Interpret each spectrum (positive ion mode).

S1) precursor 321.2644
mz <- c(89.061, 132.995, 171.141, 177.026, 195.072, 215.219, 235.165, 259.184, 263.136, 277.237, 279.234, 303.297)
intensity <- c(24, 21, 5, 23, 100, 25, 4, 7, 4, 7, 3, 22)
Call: Ion formula C17H37O5+; adduct and structure open. A better scan would help confirm this. Some main peaks are unassigned, so the spectrum may be mixed. It comes off at 12.3 min.

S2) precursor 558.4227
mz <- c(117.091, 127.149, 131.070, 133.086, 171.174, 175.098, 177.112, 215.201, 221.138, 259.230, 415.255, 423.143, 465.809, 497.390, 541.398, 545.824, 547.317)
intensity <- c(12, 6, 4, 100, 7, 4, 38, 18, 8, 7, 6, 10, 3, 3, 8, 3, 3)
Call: Tentatively CCCCCCCCCOCCOCCOCCOCCOCCOCCOCCOCCOCCO (C27H56O10, [M+NH4]+). Class: Organooxygen compounds. Estimated probability 0.60. It comes off at 11.0 min.
Annotated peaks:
  415.255 C18H39O10+
  221.138 C10H21O5+
  215.201 C13H27O2+
  177.112 C8H17O4+
  171.174 C11H23O+
  133.086 C6H13O3+
  131.070 C6H11O3+
  127.149 C9H19+
  117.091 C6H13O2+
Ranked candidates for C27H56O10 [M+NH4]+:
  CCCCCCCCCOCCOCCOCCOCCOCCOCCOCCOCCOCCO (60%)
  none of these (40%)

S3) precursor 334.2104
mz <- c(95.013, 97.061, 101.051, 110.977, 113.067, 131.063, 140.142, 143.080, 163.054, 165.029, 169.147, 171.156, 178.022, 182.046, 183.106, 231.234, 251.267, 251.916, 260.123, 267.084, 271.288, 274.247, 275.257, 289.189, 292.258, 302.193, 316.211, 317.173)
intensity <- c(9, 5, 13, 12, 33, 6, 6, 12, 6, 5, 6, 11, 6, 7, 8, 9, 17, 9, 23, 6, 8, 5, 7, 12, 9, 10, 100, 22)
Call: Losses from the precursor: CH3NO to 289.189. Small ions: 95.013 C5H3O2+. It comes off at 5.3 min.

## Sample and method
Source: Homo sapiens
Mass spectrometer: LTQ Orbitrap Velos
Material: primary lung fibroblasts
Method: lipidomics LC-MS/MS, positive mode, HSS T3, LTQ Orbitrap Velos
Treatment: mock infection (no virus)
Time: 36 h
Data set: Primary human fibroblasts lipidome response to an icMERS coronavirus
